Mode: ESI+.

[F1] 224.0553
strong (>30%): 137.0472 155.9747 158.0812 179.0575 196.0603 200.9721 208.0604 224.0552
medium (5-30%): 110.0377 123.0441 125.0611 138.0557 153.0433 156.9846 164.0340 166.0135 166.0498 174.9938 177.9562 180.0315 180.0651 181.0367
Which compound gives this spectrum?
Ion formula probably C10H10NO5+. Elutes at 1.0 min.

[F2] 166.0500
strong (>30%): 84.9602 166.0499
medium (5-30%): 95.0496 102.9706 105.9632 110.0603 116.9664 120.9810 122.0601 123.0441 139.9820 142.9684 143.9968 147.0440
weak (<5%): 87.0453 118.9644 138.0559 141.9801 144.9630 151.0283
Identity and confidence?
Reads as metal adduct ion. Elutes at 1.0 min.

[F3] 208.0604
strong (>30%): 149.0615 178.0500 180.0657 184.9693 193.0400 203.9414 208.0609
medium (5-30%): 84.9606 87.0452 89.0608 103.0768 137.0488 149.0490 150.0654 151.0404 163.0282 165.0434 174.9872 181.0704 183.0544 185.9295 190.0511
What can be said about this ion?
The ion is C10H10NO4+. A better scan would help confirm this. Some main peaks are unassigned, so the spectrum may be mixed. Elutes at 1.0 min.

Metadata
Source: Zea mays
Instrument: Q-Exactive
This injection: method: Q-Exactive LC-MS/MS
Title: 3D-Maize I
MassIVE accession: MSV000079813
